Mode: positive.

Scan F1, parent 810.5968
104.108 114 C5H14NO+
146.979 158
184.074 999
240.974 94
256.962 80
289.995 85
303.198 117
333.177 74
337.276 77
356.196 83 C18H31NO4P+
461.964 74
515.239 80
543.024 88
569.892 78
585.890 86
605.559 109
629.566 81
639.149 75
645.734 109
660.165 100
751.509 78
810.593 106
-> Likely the lipid PC 38:4 (C46H84NO8P, [M+H]+). RT 424 s.

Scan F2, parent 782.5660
82.085 88
122.939 89
146.985 150 C4H4O4P+
184.073 999
184.107 129
242.277 92
250.905 86
252.924 92
296.934 106
322.266 77
337.275 80
365.264 83
429.835 91
441.235 83
476.178 82
495.186 86
598.558 86
601.518 79 C39H69O4+
666.494 123
721.471 95
723.485 103
780.540 151
-> Likely the lipid PC 36:4 (C44H80NO8P, [M+H]+). RT 430 s.

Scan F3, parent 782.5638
144.060 115
147.005 142 CH8O6P+
162.042 138
184.074 999
185.074 113
239.236 109 C16H31O+
267.269 131 C18H35O+
339.963 109
377.066 111
419.943 138
498.855 111
575.055 119
597.486 170
597.532 121 C37H74O3P+
598.508 117
599.506 164
601.508 168
666.483 202 C38H69NO6P+
725.505 138 C41H74O8P+ (C3H7N lost)
725.562 178
741.004 127
782.563 131 C44H81NO8P+ (precursor)
-> Tentatively the lipid PC 36:4 (C44H80NO8P, [M+H]+). A better scan would help confirm this. RT 434 s.

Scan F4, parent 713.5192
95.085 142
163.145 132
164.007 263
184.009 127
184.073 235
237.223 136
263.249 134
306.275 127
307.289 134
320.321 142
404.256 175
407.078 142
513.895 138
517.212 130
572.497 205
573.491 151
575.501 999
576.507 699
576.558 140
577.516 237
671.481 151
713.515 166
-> Mass differences fit C2H8NO4P to 572.497. By mass alone: 95.085 C7H11+. RT 475 s.

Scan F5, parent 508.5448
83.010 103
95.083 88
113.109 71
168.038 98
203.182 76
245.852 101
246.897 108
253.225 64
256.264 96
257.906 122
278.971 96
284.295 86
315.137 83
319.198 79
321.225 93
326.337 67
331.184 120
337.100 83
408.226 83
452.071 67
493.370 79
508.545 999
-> Tentative composition C34H70NO+. RT 480 s.

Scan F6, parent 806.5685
86.096 181 C5H12N+
89.058 81
134.041 83
146.982 154
184.074 999
184.214 82
186.076 83
267.227 103
363.291 106
550.521 135 C35H68NO3+
554.914 107
566.482 88
602.521 85 C35H73NO4P+
605.573 81
625.509 131
694.502 99
723.491 104 C41H72O8P+ (C5H9N lost)
749.500 121
751.523 102 C43H76O8P+ (C3H5N lost)
803.610 96
803.653 99
806.573 93 C46H81NO8P+ (precursor)
-> Likely formula C46H80NO8P ([M+H]+, ion C46H81NO8P+). Class: Glycerophospholipids. RT 497 s.

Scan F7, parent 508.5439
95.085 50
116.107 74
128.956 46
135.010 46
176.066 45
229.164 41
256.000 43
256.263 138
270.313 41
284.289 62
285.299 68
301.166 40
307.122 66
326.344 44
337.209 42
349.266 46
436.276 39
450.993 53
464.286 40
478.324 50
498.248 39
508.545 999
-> Tentative composition C34H70NO+. RT 500 s.

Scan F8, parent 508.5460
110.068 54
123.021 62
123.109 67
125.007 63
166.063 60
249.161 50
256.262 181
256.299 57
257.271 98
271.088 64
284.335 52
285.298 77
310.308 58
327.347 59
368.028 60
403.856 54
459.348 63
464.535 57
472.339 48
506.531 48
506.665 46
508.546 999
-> Tentative composition C34H70NO+. A better scan would help confirm this. RT 510 s.

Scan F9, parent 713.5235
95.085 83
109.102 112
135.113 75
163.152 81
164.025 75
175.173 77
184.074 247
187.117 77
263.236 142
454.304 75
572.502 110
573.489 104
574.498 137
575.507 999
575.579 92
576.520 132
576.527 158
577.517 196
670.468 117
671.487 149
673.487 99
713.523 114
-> Mass differences fit C2H8NO4P to 572.502. By mass alone: 109.102 C8H13+, 95.085 C7H11+. RT 518 s.

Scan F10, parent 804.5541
86.096 80 C5H12N+
115.077 84
140.066 65
146.982 118 C4H4O4P+
147.002 71
164.994 71 C4H6O5P+
184.074 999
185.078 144
312.911 62
339.297 68
530.310 62
561.541 62 C41H69+
617.504 90 C39H70O3P+
621.469 78
622.479 89
624.503 64
625.525 82
659.591 62 C43H79O4+
745.479 129 C43H70O8P+ (C3H9N lost)
746.479 81 C42H69NO8P+ (C4H10 lost)
749.504 81 C43H74O8P+ (C3H5N lost)
804.547 76 C46H79NO8P+ (precursor)
-> Likely formula C46H78NO8P ([M+H]+, ion C46H79NO8P+). RT 524 s.

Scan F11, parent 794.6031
95.083 69
135.118 71
158.131 83
184.074 999
185.079 333
186.077 118
223.137 73
308.293 83 C20H38NO+
340.289 70
605.551 191 C39H73O4+
606.553 212 C35H77NO4P+
607.564 136 C39H75O4+
613.478 83
627.531 100 C41H71O4+
649.516 82
651.532 107
652.534 79
735.532 118 C43H76O7P+ (C3H9N lost)
736.574 74
748.496 71
791.577 142
794.597 105 C46H85NO7P+ (precursor)
-> Likely the lipid PC O-38:5 (C46H84NO7P, [M+H]+). RT 562 s.

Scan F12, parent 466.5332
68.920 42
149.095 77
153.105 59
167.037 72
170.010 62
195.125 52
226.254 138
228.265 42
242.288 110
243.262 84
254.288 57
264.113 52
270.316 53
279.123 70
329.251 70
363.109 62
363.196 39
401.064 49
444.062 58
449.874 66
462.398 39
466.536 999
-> Tentative composition C32H68N+. RT 582 s.

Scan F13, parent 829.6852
79.057 72
86.099 68
104.109 71
146.984 200 C4H4O4P+
162.863 71
184.073 999
184.111 86 C13H14N+
185.077 101
264.264 128
265.272 127
282.276 122 C18H36NO+
283.015 70
284.000 76
305.979 239
361.287 71
564.449 74
574.478 76
646.480 72 C35H69NO7P+
690.637 94 C44H84NO4+
767.516 87
771.500 143
827.633 95
-> Tentative composition C47H94N2O7P+. A better scan would help confirm this. RT 582 s.

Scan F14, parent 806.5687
96.861 73
137.134 94
146.981 384
164.986 74
184.025 68 C7H6NO5+
184.074 999
185.074 69
186.137 81
227.134 69
283.998 251
520.516 93
521.398 68
521.529 85 C35H69O2+
622.607 66
623.513 115
625.513 122
627.530 102 C41H71O4+
749.507 163 C43H74O8P+ (C3H7N lost)
750.515 116
782.581 93
803.614 91
806.564 229 C46H81NO8P+ (precursor)
-> Likely the lipid PC 38:6 (C46H80NO8P, [M+H]+). RT 597 s.

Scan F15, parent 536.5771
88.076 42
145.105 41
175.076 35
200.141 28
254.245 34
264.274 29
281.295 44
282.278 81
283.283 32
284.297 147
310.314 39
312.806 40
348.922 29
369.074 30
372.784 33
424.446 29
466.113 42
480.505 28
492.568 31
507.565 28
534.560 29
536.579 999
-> Tentative composition C36H74NO+. A better scan would help confirm this. RT 615 s.

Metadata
Acquired on: maXis
Study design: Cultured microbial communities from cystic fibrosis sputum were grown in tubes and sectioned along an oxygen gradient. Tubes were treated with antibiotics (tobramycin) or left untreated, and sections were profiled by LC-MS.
Sample: run type: blank
Title: 3D WinCF Tubes
Keywords: cystic fibrosis
Accession: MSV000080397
